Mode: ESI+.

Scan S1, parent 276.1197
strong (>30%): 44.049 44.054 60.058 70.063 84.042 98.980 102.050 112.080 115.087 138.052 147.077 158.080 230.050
Best ion formula, uncertain: C10H18N3O6+. This scan alone may not settle the call. The spectrum may be mixed. Retention time: 7.0 min.

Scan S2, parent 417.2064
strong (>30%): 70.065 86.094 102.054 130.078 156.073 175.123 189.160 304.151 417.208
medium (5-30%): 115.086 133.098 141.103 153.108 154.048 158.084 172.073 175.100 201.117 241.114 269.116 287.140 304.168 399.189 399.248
Fragments with one fitting formula: 141.103 C7H13N2O+, 115.086 C5H11N2O+, 102.054 C4H8NO2+, 70.065 C4H8N+. Commonly read as 70.065 (proline immonium), though other structures fit. The spectrum may be mixed. Retention time: 7.0 min.

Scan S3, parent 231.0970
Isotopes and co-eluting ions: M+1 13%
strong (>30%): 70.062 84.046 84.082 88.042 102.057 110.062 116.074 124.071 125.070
Best ion formula, uncertain: C9H15N2O5+. This scan alone may not settle the call. Some main peaks are unassigned, so the spectrum may be mixed. Retention time: 7.0 min.

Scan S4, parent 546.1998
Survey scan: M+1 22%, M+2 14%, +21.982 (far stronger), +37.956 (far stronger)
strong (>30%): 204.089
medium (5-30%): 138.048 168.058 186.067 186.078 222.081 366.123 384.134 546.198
The ion is C20H36NO16+. This scan alone may not settle the call. Some main peaks are unassigned, so the spectrum may be mixed. Retention time: 7.0 min.

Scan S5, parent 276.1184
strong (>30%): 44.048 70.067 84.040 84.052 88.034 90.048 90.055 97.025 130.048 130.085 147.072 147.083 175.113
Best ion formula, uncertain: C10H18N3O6+. Some main peaks are unassigned, so the spectrum may be mixed. The spectrum may be mixed. Retention time: 7.1 min.

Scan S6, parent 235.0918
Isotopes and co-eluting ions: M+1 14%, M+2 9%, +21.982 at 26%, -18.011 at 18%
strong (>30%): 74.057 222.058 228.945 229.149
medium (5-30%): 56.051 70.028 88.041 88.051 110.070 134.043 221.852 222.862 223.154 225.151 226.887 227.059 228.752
The ion is C8H15N2O6+. This scan alone may not settle the call. Some main peaks are unassigned, so the spectrum may be mixed. Retention time: 7.1 min.

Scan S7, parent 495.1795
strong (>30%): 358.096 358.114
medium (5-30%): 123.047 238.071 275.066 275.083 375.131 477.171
Neutral losses: H2O to 477.171. Tentative formulas, best first: C23H31N2O8S+ (100% of fragment height). Retention time: 7.1 min.

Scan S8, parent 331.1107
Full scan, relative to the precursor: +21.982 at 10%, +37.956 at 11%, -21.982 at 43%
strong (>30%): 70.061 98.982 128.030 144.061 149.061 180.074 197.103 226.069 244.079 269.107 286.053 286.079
Best ion formula, uncertain: C11H20N2NaO8+. This ion alone may not settle the call. Retention time: 7.1 min.
Annotated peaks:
  128.030 C3H7NNaO3+
  149.061 C9H9O2+
  197.103 C7H17O6+
  286.053 C9H13NNaO8+ (C2H7N lost)

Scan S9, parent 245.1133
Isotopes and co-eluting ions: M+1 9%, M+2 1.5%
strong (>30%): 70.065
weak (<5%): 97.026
Tentatively Prolylglutamic acid, O=C(O)CCC(NC(=O)C1CCCN1)C(=O)O or a related isomer (C10H16N2O5, [M+H]+). Likely class: Carboxylic acids and derivatives. Retention time: 7.1 min.
Annotated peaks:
  70.065 C4H8N+
Ranked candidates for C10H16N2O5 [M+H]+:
  Prolylglutamic acid, O=C(O)CCC(NC(=O)C1CCCN1)C(=O)O (62%)
  none of these (38%)

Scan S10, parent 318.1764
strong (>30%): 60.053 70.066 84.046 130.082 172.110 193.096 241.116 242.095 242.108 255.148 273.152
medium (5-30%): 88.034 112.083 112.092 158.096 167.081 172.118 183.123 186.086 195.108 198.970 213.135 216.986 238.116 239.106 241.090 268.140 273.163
Neutral losses: C6H10O4 to 172.118. Fragments with one fitting formula: 70.066 C4H8N+. Commonly read as 70.066 (proline immonium), though other structures fit. Retention time: 7.1 min.

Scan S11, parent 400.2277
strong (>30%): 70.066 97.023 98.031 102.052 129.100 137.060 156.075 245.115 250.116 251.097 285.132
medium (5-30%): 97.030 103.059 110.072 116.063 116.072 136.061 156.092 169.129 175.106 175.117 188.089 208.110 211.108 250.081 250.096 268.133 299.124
Fragments with one fitting formula: 70.066 C4H8N+. Commonly read as 70.066 (proline immonium), though other structures fit. Retention time: 7.1 min.

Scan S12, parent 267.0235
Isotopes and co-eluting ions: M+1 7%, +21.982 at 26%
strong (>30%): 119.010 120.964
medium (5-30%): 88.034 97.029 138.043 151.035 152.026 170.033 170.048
The ion is C6H13NaO8P+. This ion alone may not settle the call. Some main peaks are unassigned, so the spectrum may be mixed. Retention time: 7.1 min.

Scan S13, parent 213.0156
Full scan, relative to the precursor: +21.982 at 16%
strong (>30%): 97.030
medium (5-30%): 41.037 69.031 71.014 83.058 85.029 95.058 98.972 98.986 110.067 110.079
The ion is C5H10O7P+. Some main peaks are unassigned, so the spectrum may be mixed. Retention time: 7.1 min.

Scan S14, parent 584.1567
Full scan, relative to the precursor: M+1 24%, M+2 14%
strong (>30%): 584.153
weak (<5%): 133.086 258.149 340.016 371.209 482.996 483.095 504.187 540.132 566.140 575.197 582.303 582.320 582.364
Best ion formula, uncertain: C20H35KNO16+. This ion alone may not settle the call. Retention time: 7.1 min.

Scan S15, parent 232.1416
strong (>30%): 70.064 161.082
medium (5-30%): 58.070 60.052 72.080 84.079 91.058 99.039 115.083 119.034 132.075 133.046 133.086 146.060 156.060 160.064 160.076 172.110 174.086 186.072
Fragments with one fitting formula: 84.079 C5H10N+, 72.080 C4H10N+, 70.064 C4H8N+. Commonly read as 70.064 (proline immonium), though other structures fit. The spectrum may be mixed. Retention time: 7.2 min.

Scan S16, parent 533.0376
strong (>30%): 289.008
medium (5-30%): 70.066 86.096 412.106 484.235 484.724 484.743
Fragments with one fitting formula: 86.096 C5H12N+, 70.066 C4H8N+. Commonly read as 70.066 (proline immonium), though other structures fit. Retention time: 7.2 min.

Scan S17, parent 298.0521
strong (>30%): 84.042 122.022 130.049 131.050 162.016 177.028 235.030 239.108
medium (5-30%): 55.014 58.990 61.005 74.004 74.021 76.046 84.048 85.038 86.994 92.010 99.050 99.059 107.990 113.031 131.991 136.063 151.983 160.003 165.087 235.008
Tentatively Cystinylglycine, NC(CSSCC(N)C(=O)NCC(=O)O)C(=O)O or a related isomer (C8H15N3O5S2, [M+H]+). Likely class: Carboxylic acids and derivatives. Retention time: 7.2 min.
Annotated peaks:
  85.038 C3H5N2O+
  130.049 C5H8NO3+
  151.983 C3H6NO2S2+
  162.016 C4H8N3S2+
  165.087 C5H13N2O4+
Ranked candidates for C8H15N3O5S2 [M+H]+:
  Cystinylglycine, NC(CSSCC(N)C(=O)NCC(=O)O)C(=O)O (45%)
  NCC(=O)NC(CSSCC(N)C(=O)O)C(=O)O (9%)
  none of these (46%)

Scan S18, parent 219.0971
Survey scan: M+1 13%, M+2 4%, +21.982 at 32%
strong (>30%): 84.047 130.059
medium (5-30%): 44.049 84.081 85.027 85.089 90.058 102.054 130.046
The ion is C8H15N2O5+. This scan alone may not settle the call. Some main peaks are unassigned, so the spectrum may be mixed. Retention time: 7.2 min.

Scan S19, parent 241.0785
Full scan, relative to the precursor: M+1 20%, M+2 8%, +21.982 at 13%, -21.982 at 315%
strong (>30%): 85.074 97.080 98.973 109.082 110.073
The ion is C8H14N2NaO5+. This ion alone may not settle the call. Some main peaks are unassigned, so the spectrum may be mixed. Retention time: 7.2 min.

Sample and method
Species: Homo sapiens
Acquired on: ABI Sciex 6600 TripleTOF
Study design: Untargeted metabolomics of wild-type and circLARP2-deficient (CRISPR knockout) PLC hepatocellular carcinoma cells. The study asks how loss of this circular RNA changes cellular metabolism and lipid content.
Genotype: circLARP2 knockout
Strain: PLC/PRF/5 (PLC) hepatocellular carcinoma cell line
Material: Cultured cells
This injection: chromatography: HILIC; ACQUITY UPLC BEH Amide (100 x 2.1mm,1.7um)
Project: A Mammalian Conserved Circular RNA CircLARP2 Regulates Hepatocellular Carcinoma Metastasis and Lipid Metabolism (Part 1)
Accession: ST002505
